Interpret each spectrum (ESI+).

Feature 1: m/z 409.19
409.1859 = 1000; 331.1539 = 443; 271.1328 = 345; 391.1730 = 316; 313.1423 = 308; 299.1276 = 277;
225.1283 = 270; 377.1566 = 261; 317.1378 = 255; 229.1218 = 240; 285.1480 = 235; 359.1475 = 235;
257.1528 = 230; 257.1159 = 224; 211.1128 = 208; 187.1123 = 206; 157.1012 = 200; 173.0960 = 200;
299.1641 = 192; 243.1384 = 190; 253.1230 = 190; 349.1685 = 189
Probably not a sample metabolite as such: calcium adduct ion, CaC17H36NO5Cl+. Confidence 0.80. Retention time: 7.8 min.

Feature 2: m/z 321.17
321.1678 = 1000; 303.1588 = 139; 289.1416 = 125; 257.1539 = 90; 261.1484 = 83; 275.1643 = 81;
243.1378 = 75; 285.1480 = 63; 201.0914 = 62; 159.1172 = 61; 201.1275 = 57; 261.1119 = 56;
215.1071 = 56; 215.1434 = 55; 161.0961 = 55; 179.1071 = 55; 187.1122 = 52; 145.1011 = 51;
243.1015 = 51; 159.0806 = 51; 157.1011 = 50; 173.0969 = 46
Small ions: 159.1172 C12H15+. No confident formula. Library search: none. Retention time: 7.6 min.

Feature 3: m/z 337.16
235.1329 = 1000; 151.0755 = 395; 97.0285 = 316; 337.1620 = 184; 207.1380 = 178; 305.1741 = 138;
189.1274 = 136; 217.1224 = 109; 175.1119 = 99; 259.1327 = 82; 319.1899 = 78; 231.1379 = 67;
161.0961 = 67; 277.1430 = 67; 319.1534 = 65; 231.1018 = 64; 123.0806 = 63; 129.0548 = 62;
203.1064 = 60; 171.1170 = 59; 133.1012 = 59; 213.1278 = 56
Probably not a sample metabolite as such: calcium adduct ion, CaC13H31NO4S+. Confidence 0.65. Retention time: 7.8 min.

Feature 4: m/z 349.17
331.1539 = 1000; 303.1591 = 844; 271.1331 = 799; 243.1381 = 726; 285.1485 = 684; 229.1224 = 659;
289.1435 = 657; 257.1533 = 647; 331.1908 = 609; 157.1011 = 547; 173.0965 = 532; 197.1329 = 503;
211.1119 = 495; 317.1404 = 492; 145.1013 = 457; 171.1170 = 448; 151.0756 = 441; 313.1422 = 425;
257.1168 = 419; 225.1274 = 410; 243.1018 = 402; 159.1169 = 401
Probably not a sample metabolite as such: calcium adduct ion, CaC15H32NO3Cl+. Confidence 0.51. Retention time: 7.3 min.

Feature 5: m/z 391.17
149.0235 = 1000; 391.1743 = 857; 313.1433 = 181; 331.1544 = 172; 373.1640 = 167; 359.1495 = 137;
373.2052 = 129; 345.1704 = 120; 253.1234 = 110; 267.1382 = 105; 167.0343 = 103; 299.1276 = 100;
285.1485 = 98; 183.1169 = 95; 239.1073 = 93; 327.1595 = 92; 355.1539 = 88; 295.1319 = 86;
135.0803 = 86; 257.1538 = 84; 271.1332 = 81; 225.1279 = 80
Small ions: 135.0803 C9H11O+. No confident formula. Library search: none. Retention time: 7.5 min.

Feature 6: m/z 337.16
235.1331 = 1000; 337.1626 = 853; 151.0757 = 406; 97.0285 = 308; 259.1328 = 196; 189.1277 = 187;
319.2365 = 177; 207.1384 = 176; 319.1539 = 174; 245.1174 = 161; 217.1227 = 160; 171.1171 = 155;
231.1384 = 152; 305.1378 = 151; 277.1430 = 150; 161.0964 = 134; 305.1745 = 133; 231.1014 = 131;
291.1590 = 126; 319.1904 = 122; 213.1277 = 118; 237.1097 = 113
Probably not a sample metabolite as such: calcium adduct ion, CaC13H31NO4S+. Confidence 0.65. Retention time: 7.9 min.

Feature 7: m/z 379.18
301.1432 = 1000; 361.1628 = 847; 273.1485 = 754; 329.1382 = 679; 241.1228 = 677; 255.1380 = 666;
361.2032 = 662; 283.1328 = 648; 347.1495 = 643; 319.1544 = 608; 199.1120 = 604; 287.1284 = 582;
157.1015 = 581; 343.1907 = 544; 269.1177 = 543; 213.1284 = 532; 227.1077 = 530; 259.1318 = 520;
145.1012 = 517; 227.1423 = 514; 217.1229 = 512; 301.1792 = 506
Probably not a sample metabolite as such: calcium adduct ion, CaC16H34NO4Cl+. Confidence 0.55. Retention time: 8.1 min.

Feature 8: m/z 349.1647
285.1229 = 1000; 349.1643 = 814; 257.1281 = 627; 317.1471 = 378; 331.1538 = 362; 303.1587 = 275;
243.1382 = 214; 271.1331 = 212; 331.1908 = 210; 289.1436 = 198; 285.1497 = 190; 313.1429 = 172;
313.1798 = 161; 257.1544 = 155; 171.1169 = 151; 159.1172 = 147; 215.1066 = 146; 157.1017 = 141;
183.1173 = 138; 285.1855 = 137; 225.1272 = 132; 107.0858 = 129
Small ions: 171.1169 C13H15+, 159.1172 C12H15+, 107.0858 C8H11+. No confident formula. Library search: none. Retention time: 7.0 min.

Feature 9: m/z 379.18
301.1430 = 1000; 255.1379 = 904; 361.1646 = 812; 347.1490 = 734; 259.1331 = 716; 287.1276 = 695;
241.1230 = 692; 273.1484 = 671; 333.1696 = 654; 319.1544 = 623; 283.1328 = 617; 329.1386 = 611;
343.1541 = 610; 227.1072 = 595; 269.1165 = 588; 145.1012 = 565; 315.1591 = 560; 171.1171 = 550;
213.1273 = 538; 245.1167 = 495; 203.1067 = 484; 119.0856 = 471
Probably not a sample metabolite as such: calcium adduct ion, CaC16H34NO4Cl+. Confidence 0.55. Retention time: 7.6 min.

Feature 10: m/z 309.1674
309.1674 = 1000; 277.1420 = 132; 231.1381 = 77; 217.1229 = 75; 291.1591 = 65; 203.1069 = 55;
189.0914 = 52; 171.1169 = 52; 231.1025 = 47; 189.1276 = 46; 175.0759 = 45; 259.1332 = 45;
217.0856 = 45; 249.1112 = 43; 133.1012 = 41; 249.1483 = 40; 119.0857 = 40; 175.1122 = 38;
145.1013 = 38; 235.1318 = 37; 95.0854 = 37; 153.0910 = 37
Small ions: 171.1169 C13H15+, 133.1012 C10H13+, 119.0857 C9H11+, 95.0854 C7H11+. No confident formula. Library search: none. Retention time: 8.4 min.

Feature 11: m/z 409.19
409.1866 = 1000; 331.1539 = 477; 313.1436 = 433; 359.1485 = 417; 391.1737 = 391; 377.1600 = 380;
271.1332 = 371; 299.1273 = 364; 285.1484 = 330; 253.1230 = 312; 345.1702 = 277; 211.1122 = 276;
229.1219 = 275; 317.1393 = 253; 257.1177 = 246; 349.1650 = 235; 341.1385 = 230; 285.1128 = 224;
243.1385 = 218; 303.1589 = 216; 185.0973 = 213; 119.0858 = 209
Probably not a sample metabolite as such: calcium adduct ion, CaC17H36NO5Cl+. Confidence 0.80. Retention time: 7.3 min.

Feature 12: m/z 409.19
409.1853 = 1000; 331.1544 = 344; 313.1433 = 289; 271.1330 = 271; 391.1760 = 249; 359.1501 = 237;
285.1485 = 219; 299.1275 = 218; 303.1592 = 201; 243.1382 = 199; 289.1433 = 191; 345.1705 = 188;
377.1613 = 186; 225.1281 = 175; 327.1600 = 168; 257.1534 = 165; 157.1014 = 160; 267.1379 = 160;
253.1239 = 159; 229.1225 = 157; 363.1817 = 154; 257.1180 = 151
Probably not a sample metabolite as such: calcium adduct ion, CaC17H36NO5Cl+. Confidence 0.80. Retention time: 7.1 min.

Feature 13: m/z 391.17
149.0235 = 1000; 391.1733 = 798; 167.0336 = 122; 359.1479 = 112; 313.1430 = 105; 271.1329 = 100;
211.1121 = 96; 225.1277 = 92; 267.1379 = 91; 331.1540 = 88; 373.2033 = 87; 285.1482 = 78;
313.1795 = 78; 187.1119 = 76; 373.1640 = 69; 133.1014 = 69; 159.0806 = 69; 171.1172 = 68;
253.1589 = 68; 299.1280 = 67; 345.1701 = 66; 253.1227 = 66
Small ions: 171.1172 C13H15+, 133.1014 C10H13+. No confident formula. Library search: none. Retention time: 8.2 min.

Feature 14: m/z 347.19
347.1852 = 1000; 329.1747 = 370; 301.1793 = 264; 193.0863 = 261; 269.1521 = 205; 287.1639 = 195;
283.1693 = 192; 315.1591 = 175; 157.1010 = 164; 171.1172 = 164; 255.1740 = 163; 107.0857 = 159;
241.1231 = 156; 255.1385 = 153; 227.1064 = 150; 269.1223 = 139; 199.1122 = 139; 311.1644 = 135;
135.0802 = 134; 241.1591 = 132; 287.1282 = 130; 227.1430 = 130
Probably not a sample metabolite as such: calcium adduct ion, CaC16H34NO2Cl+. Confidence 0.62. Retention time: 8.0 min.

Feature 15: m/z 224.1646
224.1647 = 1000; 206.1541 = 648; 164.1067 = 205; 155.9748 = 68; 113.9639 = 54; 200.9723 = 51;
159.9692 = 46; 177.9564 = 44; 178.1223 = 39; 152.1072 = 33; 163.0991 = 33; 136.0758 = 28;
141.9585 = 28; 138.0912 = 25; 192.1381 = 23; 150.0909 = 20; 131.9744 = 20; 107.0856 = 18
Small ions: 164.1067 C10H14NO+, 152.1072 C9H14NO+. No confident formula. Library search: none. Retention time: 8.2 min.

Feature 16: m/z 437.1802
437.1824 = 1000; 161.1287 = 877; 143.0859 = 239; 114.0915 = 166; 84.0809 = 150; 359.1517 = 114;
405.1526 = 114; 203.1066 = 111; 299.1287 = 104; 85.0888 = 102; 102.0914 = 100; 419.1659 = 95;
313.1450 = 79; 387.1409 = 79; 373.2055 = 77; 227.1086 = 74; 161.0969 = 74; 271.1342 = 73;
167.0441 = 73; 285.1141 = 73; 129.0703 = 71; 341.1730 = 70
Small ions: 161.1287 C7H17N2O2+, 143.0859 C11H11+, 129.0703 C10H9+, 114.0915 C6H12NO+, 102.0914 C5H12NO+, 84.0809 C5H10N+. Often a marker: 84.0809 (lysine or pipecolate immonium); isomers are possible. No confident formula. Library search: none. Retention time: 7.1 min.

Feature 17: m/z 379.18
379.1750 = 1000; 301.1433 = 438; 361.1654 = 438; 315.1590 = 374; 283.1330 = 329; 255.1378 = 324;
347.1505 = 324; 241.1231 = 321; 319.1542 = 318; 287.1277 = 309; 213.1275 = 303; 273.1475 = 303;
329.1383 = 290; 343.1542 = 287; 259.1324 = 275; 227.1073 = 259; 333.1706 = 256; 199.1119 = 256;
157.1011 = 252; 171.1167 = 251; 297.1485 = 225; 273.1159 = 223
Probably not a sample metabolite as such: calcium adduct ion, CaC16H34NO4Cl+. Confidence 0.55. Retention time: 7.0 min.

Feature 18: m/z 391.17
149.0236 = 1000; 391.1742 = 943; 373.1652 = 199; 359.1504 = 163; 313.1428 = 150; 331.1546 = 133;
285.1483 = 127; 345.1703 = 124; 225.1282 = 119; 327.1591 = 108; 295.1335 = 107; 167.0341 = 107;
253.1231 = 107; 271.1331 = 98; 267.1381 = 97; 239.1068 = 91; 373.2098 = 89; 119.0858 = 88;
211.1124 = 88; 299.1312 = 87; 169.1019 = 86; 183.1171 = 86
Small ions: 169.1019 C13H13+, 119.0858 C9H11+. No confident formula. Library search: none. Retention time: 7.4 min.

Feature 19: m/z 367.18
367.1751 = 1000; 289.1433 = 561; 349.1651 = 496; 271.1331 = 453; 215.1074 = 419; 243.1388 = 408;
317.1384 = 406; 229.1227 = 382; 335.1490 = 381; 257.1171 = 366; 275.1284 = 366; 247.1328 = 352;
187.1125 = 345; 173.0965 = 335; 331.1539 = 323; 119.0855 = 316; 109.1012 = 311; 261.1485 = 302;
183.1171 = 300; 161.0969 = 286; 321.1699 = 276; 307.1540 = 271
Probably not a sample metabolite as such: calcium adduct ion, CaC18H31O5+. Confidence 0.52. Retention time: 7.5 min.

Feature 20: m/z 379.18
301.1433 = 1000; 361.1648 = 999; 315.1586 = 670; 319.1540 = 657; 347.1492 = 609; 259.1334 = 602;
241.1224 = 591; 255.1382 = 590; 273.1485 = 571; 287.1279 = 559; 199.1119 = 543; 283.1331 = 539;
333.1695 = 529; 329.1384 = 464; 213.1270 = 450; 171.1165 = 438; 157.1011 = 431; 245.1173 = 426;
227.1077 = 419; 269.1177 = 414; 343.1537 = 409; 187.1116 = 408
Probably not a sample metabolite as such: calcium adduct ion, CaC16H34NO4Cl+. Confidence 0.55. Retention time: 7.4 min.

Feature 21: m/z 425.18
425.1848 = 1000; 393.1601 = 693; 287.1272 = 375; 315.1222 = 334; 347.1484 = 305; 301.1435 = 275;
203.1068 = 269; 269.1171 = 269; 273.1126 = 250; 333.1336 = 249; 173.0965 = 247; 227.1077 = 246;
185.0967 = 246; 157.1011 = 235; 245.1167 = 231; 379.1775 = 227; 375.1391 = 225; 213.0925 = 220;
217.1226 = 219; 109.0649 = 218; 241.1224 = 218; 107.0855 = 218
Small ions: 109.0649 C7H9O+, 107.0855 C8H11+. No confident formula. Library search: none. Retention time: 7.5 min.

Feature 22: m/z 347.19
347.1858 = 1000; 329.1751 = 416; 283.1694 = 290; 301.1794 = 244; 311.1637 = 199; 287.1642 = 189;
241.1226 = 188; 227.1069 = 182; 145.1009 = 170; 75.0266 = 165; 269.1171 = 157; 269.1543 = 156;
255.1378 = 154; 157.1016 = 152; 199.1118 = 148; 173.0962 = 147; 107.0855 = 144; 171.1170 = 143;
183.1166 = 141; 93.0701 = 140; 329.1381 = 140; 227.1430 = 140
Probably not a sample metabolite as such: calcium adduct ion, CaC16H34NO2Cl+. Confidence 0.62. Retention time: 7.5 min.

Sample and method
Source given for the study: environmental samples
MS platform: Q Exactive
Sample: latitude and longitude as deposited: 34.85 N, 121.43 W; material: seawater dissolved organic matter; extract: PPL solid-phase extraction, methanol elution; method: C18 reverse phase, positive ESI, Q Exactive
Data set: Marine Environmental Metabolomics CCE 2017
